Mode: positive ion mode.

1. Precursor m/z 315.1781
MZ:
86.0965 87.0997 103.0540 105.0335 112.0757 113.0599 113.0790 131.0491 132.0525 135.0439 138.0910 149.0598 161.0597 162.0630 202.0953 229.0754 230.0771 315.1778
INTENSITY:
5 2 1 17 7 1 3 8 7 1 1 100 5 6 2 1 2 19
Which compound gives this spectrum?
Best ion formula, uncertain: C19H24NO3+. What was isolated is the M+1 isotope of that ion. Estimated probability 0.74. Eluted at 4.7 min.

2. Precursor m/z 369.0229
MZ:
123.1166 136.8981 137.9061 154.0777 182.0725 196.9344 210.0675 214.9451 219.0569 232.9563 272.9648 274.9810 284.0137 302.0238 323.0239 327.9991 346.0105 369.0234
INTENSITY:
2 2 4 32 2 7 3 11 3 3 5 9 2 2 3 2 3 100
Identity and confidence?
Likely inorganic or metal-containing ion. Estimated probability 0.80. Eluted at 4.7 min.

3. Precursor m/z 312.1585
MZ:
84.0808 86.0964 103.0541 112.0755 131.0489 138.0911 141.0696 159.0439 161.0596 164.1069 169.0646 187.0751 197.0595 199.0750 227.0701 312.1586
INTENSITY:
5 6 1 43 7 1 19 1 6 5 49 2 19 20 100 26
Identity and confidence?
Likely Piperettine, O=C(C=CC=CC=Cc1ccc2c(c1)OCO2)N1CCCCC1 (C19H21NO3, [M+H]+). Class: Benzodioxoles. Estimated probability 0.72. Eluted at 4.7 min.
Structure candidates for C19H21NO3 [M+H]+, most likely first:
  Piperettine, O=C(C=CC=CC=Cc1ccc2c(c1)OCO2)N1CCCCC1: 0.72
  none of these: 0.28
Peaks:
  m/z 84.0808 C5H10N+ tetrahydropyridinium (piperidine type)
  m/z 86.0964 C5H12N+
  m/z 112.0755 C6H10NO+
  m/z 131.0489 C9H7O+
  m/z 141.0696 C11H9+
  m/z 161.0596 C10H9O2+
  m/z 164.1069 C10H14NO+
  m/z 169.0646 C12H9O+
  m/z 197.0595 C13H9O2+
  m/z 199.0750 C13H11O2+
  m/z 227.0701 C14H11O3+
  m/z 312.1586 C19H22NO3+ precursor

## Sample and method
Species: Homo sapiens
Instrument: Q Exactive
Study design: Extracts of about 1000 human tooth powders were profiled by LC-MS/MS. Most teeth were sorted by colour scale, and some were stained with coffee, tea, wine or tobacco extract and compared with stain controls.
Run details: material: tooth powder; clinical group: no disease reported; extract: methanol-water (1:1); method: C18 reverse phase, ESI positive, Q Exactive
Dataset: phase2 1000 teeth
